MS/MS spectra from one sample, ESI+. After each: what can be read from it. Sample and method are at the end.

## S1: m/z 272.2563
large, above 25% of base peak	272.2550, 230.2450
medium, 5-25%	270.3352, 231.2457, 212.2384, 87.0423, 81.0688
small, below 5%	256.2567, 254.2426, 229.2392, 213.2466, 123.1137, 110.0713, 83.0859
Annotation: Precursor loses C2H2O to 230.2450. No confident formula. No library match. Retention time: 6.1 min.

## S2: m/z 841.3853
large, above 25% of base peak	841.3823 [precursor], 781.3668
medium, 5-25%	839.4033, 782.3724, 721.3398, 661.3221, 280.2123, 279.2097 [C21H27+], 171.1131, 133.0846
small, below 5%	542.2759, 459.2598, 421.2321, 340.2433
Annotation: Ion formula probably C41H54N8NaO10+. Confidence 0.60. Retention time: 6.0 min.

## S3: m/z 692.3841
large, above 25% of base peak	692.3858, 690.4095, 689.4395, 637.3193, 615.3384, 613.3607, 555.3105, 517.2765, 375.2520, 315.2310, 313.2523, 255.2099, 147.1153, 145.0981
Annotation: Ion formula probably C33H58NO14+. A better scan would help confirm this. Retention time: 6.1 min.

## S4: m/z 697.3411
large, above 25% of base peak	697.3420 [precursor], 695.3616
medium, 5-25%	695.4388, 695.1068, 694.7781, 638.3265, 637.3209, 577.2964, 517.2819 [C22H45O13+], 397.2351 [C23H34NaO4+], 133.0825
small, below 5%	578.3032 [C29H47NaO10+•], 457.2523 [C25H38NaO6+], 89.0577
Annotation: Ion formula probably C33H54NaO14+. A better scan would help confirm this. Confidence 0.75. Retention time: 6.1 min.

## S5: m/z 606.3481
large, above 25% of base peak	603.4020, 551.2794, 529.3049, 229.1941 [C17H25+], 173.1302
medium, 5-25%	606.3444 [precursor], 556.3522, 530.3075, 491.2634 [C27H39O8+], 469.2813, 230.1998, 159.1165 [C12H15+], 133.0980, 121.1013 [C9H13+]
Annotation: Ion formula probably C29H52NO12+. A better scan would help confirm this. Confidence 0.81. Retention time: 6.0 min.

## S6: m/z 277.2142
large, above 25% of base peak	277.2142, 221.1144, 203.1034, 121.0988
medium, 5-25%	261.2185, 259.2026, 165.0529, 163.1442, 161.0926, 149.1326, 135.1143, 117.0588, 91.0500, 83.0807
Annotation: Composition C18H29O2+; not identified further. A better scan would help confirm this. Much of the strong signal is not assigned to this ion. Retention time: 6.0 min.

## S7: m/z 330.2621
large, above 25% of base peak	330.2618 [precursor], 312.2526 [C18H34NO3+ loss of H2O], 76.0369
medium, 5-25%	326.0490, 314.2583, 313.2577, 312.2098, 237.2217 [C16H29O+ loss of C2H7NO3], 219.2092 [C16H27+], 193.1943 [C14H25+], 135.1128, 125.0983, 111.1173 [C8H15+], 97.0990
Annotation: [M+H]+ of C18H35NO4; a weak lead is 3-hydroxyhexadecanoyl glycine, CCCCCCCCCCCCCC(O)CC(=O)NCC(=O)O or something close to it. Confidence 0.58. Retention time: 6.1 min.
Possible structures for C18H35NO4 [M+H]+ (probability): 3-hydroxyhexadecanoyl glycine, CCCCCCCCCCCCCC(O)CC(=O)NCC(=O)O 0.20; none of these 0.80

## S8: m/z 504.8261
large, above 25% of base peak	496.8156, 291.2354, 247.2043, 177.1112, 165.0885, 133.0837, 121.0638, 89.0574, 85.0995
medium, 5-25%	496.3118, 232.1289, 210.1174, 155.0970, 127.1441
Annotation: No confident formula. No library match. Retention time: 6.3 min.

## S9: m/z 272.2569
large, above 25% of base peak	272.2561 [precursor], 230.2461 [C14H32NO+ loss of C2H2O]
medium, 5-25%	254.2480 [C16H32NO+ loss of H2O], 231.2431, 212.2336
small, below 5%	255.2352, 253.2141, 217.1966, 215.1782, 212.2023, 212.1515, 139.1538, 135.1167, 109.1056
Annotation: Composition C16H34NO2+; not identified further. A better scan would help confirm this. Confidence 0.97. Retention time: 6.1 min.
Possible structures for C16H33NO2 [M+H]+ (probability): N-dodecyl-N-(2-hydroxyethyl)acetamide, CCCCCCCCCCCCN(CCO)C(C)=O 0.25; none of these 0.75

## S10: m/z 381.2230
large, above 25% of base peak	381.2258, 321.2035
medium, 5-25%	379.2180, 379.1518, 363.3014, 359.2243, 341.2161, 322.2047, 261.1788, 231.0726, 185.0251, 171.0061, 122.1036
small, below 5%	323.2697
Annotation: Ion formula probably C19H34NaO6+. A better scan would help confirm this. Retention time: 6.1 min.

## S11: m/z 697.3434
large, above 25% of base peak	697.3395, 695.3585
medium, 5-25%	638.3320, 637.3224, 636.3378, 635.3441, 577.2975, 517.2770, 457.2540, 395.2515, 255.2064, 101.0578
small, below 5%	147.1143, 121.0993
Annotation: Ion formula probably C33H54NaO14+. A better scan would help confirm this. Retention time: 6.1 min.

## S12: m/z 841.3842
large, above 25% of base peak	841.3854 [precursor], 839.4078
medium, 5-25%	783.3702, 782.3627, 781.3653 [C39H57O16+ loss of H5NaO2], 779.3824 [C38H60NaO15+ loss of CH2O3], 722.3397, 721.3285 [C33H53O17+], 661.3196 [C33H50NaO12+], 541.2766 [C29H42NaO8+], 502.2937 [C29H42O7+•], 459.2468, 373.2712, 279.2121
Annotation: Ion formula probably C39H62NaO18+. Another ion of the same compound would help confirm this. Confidence 0.73. Retention time: 6.0 min.

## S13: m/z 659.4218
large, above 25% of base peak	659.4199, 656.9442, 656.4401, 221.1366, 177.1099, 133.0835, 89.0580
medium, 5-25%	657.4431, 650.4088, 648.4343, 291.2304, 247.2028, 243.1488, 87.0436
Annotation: Small ions: 87.0436 C4H7O2+. No confident formula. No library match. Retention time: 6.3 min.

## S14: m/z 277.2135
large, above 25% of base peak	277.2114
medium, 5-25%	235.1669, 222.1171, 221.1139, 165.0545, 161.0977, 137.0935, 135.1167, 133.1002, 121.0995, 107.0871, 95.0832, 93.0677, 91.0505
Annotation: Precursor loses C3H6 to 235.1669. Small ions: 133.1002 C10H13+. No confident formula. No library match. Retention time: 6.0 min.

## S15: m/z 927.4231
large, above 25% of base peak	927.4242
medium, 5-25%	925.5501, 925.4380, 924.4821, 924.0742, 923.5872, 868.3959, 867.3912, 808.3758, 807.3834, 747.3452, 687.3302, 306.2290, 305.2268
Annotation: Ion formula probably C43H68NaO20+. A better scan would help confirm this. Retention time: 6.1 min.

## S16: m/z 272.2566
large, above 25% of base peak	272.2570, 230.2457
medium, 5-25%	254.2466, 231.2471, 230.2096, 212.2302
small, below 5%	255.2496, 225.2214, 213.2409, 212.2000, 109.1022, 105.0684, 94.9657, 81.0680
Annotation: Composition C16H34NO2+; not identified further. A better scan would help confirm this. Retention time: 6.0 min.

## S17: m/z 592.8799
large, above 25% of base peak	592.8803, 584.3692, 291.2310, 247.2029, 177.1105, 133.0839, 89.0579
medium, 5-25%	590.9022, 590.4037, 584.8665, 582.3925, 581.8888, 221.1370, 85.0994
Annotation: No confident formula. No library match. Retention time: 6.3 min.

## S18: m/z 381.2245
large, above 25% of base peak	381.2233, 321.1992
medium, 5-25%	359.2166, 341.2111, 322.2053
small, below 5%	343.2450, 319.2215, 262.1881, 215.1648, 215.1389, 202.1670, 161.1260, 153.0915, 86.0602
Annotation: Ion formula probably C19H34NaO6+. A better scan would help confirm this. Retention time: 6.1 min.

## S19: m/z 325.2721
large, above 25% of base peak	307.2626 [C20H35O2+ loss of H2O]
medium, 5-25%	325.2703, 308.2656, 290.2596 [C20H34O+•], 289.2494, 271.2404 [C20H31+ loss of 3 H2O], 193.1582 [C13H21O+], 157.1223 [C9H17O2+], 147.1137, 139.1101, 123.1174 [C9H15+], 109.0985, 107.0864, 81.0682
Annotation: Ion formula probably C20H37O3+. Confidence 0.61. Retention time: 6.1 min.

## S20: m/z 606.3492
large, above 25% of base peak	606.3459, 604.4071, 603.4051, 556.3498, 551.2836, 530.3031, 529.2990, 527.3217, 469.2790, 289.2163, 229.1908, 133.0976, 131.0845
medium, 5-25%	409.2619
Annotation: Ion formula probably C29H52NO12+. A better scan would help confirm this. Retention time: 6.0 min.

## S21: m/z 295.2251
large, above 25% of base peak	278.2144, 277.2144 [C18H29O2+ loss of H2O], 179.1424 [C12H19O+]
medium, 5-25%	295.2293 [precursor], 279.2196, 161.0913, 149.1336, 147.1143, 135.1192, 121.0981, 119.0823, 109.0981, 107.0845 [C8H11+], 91.0522
Annotation: Ion formula probably C18H31O3+. Confidence 0.82. Retention time: 6.1 min.

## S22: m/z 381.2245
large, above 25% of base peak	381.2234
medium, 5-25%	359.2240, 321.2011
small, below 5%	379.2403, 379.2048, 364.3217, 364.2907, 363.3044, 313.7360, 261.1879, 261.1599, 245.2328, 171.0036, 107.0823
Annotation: Ion formula probably C19H34NaO6+. A better scan would help confirm this. Retention time: 6.1 min.

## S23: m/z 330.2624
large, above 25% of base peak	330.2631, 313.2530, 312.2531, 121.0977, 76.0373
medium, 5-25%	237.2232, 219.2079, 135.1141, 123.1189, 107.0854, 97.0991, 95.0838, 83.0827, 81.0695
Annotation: Ion formula probably C18H36NO4+. A better scan would help confirm this. Much of the strong signal is not assigned to this ion. Retention time: 6.1 min.

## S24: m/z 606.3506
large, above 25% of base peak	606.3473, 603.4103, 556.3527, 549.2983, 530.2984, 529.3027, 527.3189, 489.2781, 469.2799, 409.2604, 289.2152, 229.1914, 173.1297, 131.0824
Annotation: Ion formula probably C29H52NO12+. A better scan would help confirm this. Retention time: 6.0 min.

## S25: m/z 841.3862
large, above 25% of base peak	841.3840 [precursor]
medium, 5-25%	839.4002, 782.3671, 781.3653 [C39H57O16+ loss of H5NaO2], 721.3405, 661.3215, 502.2887, 339.2322 [C23H31O2+], 280.2100, 279.2112 [C21H27+], 223.1469 [C17H19+]
small, below 5%	837.4460, 399.2505, 157.0980
Annotation: Ion formula probably C39H62NaO18+. Another ion of the same compound would help confirm this. Confidence 0.55. Retention time: 6.1 min.

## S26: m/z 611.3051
large, above 25% of base peak	611.3035 [precursor]
medium, 5-25%	609.3247, 551.2821 [C27H44NaO10+ loss of C2H4O2], 491.2642 [C27H39O8+], 431.2415 [C23H36NaO6+]
small, below 5%	552.2827, 549.3000 [C28H46NaO9+ loss of CH2O3], 492.2636, 489.2768, 371.2131, 229.1920, 159.1151, 145.1004 [C11H13+], 89.0583
Annotation: Ion formula probably C29H48NaO12+. A better scan would help confirm this. Confidence 0.82. Retention time: 6.0 min.

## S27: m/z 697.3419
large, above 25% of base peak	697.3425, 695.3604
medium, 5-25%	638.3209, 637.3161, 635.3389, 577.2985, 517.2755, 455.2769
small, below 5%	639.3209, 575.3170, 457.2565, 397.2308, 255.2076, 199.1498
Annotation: Ion formula probably C33H54NaO14+. A better scan would help confirm this. Retention time: 6.1 min.

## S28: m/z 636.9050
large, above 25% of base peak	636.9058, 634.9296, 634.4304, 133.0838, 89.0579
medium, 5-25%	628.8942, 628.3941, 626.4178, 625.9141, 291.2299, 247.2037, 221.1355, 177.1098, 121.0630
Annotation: No confident formula. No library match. Retention time: 6.3 min.

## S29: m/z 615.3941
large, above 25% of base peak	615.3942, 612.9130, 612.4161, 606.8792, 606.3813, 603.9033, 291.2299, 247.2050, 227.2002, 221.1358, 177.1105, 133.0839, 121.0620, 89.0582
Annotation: Ion formula probably C29H59O13+. A better scan would help confirm this. Much of the strong signal is not assigned to this ion. Retention time: 6.3 min.

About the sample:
Sample origin: Homo sapiens
Instrument: maXis impact HD
Preparation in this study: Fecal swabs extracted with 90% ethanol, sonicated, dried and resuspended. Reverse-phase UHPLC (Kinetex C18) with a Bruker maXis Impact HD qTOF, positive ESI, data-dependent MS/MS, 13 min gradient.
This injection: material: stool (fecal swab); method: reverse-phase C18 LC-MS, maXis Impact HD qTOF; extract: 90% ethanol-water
Title: American Gut Phase 1 - Metabolomics
